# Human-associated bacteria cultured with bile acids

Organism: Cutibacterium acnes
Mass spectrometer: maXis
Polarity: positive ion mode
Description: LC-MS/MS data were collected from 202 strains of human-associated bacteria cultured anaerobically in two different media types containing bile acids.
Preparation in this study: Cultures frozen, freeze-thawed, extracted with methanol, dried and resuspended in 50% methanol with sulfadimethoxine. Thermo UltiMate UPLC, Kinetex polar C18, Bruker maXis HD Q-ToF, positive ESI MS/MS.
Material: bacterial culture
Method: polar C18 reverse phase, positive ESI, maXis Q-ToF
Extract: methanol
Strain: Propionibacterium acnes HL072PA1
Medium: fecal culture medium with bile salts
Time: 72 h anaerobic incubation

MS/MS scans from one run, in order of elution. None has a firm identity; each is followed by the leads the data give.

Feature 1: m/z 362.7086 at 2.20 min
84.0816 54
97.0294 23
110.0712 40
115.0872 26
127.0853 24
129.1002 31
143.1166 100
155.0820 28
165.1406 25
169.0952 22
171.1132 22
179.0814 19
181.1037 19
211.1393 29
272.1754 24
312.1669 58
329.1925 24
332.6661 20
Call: By mass alone: 115.0872 C5H11N2O+, 84.0816 C5H10N+. Possible markers: 84.0816 (lysine or pipecolate immonium).

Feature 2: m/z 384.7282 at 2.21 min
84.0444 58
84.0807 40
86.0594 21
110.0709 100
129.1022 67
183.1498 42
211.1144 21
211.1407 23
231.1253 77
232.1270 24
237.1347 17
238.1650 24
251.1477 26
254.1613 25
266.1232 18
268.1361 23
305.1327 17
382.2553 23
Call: By mass alone: 110.0709 C5H8N3+, 86.0594 C4H8NO+, 84.0807 C5H10N+, 84.0444 C4H6NO+. Possible markers: 110.0709 (histidine immonium), 84.0807 (lysine or pipecolate immonium), 84.0444 (glutamate or glutamine fragment).

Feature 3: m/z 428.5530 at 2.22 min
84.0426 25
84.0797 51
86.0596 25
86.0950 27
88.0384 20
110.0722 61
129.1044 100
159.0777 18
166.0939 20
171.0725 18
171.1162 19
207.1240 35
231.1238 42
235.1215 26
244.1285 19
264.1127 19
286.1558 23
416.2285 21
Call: By mass alone: 171.1162 C13H15+, 88.0384 C3H6NO2+, 86.0596 C4H8NO+.

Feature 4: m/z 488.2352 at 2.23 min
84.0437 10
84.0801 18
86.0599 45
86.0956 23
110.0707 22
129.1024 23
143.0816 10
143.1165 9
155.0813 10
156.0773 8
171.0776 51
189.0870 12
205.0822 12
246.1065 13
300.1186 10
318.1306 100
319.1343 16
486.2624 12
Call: Likely formula C20H33N5O9 ([M+H]+, ion C20H34N5O9+).
Assigned peaks: 84.0437 C4H6NO+ | 84.0801 C5H10N+ | 86.0599 C4H8NO+ | 86.0956 C5H12N+ | 110.0707 C5H8N3+ | 129.1024 C6H13N2O+ | 143.0816 C6H11N2O2+ | 155.0813 C7H11N2O2+ | 156.0773 C6H10N3O2+ | 189.0870 C7H13N2O4+ | 205.0822 C7H13N2O5+ | 300.1186 C12H18N3O6+ loss of C8H16N2O3
Chance of each structure for C20H33N5O9 [M+H]+: CC(C)CC(NC(=O)CN)C(=O)N1CC(O)CC1C(=O)NCC(=O)NC(CCC(=O)O)C(=O)O, p=25% | CCC(C)C(NC(=O)CN)C(=O)N1CC(O)CC1C(=O)NCC(=O)NC(CCC(=O)O)C(=O)O (in silico), p=3% | something else, p=72%

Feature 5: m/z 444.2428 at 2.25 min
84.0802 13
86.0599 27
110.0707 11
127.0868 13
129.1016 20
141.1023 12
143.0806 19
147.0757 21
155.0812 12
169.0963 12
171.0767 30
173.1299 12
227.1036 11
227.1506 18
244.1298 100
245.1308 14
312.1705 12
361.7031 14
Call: Likely formula C19H33N5O7 ([M+H]+, ion C19H34N5O7+). A better scan would help confirm this.
Assigned peaks: 84.0802 C5H10N+ | 86.0599 C4H8NO+ | 110.0707 C5H8N3+ | 127.0868 C6H11N2O+ | 129.1016 C6H13N2O+ | 141.1023 C7H13N2O+ | 143.0806 C6H11N2O2+ | 147.0757 C5H11N2O3+ | 155.0812 C7H11N2O2+ | 169.0963 C8H13N2O2+ | 171.0767 C7H11N2O3+ | 227.1036 C10H15N2O4+ | 227.1506 C10H19N4O2+ | 244.1298 C10H18N3O4+ | 312.1705 C18H22N3O2+ loss of CH12N2O5

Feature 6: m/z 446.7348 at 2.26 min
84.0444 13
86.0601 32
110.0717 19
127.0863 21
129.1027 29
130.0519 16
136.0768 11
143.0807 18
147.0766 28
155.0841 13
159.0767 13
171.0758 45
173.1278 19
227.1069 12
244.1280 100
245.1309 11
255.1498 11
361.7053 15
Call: By mass alone: 171.0758 C7H11N2O3+, 143.0807 C6H11N2O2+, 129.1027 C6H13N2O+, 86.0601 C4H8NO+, 84.0444 C4H6NO+.

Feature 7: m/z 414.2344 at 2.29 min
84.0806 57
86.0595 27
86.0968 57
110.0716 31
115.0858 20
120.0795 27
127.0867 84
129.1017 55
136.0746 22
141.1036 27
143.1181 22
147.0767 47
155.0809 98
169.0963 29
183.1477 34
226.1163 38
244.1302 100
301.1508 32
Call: Likely formula C18H31N5O6 ([M+H]+, ion C18H32N5O6+). Likely class: Polypeptides. A better scan would help confirm this.
Assigned peaks: 84.0806 C5H10N+ | 86.0595 C4H8NO+ | 86.0968 C5H12N+ | 110.0716 C5H8N3+ | 115.0858 C5H11N2O+ | 127.0867 C6H11N2O+ | 129.1017 C6H13N2O+ | 143.1181 C7H15N2O+ | 147.0767 C5H11N2O3+ | 155.0809 C7H11N2O2+ | 169.0963 C8H13N2O2+ | 301.1508 C12H21N4O5+ loss of C6H11NO

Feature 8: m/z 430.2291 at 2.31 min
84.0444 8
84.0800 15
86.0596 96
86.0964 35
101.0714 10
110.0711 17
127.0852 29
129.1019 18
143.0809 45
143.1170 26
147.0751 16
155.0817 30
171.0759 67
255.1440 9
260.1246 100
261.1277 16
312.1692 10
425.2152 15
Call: Best ion formula, uncertain: C18H32N5O7+.
Assigned peaks: 84.0444 C4H6NO+ | 84.0800 C5H10N+ | 86.0596 C4H8NO+ | 86.0964 C5H12N+ | 101.0714 C4H9N2O+ | 110.0711 C5H8N3+ | 129.1019 C6H13N2O+ | 143.0809 C6H11N2O2+ | 143.1170 C7H15N2O+ | 155.0817 C7H11N2O2+ | 171.0759 C7H11N2O3+ | 260.1246 C10H18N3O5+ loss of C8H14N2O2
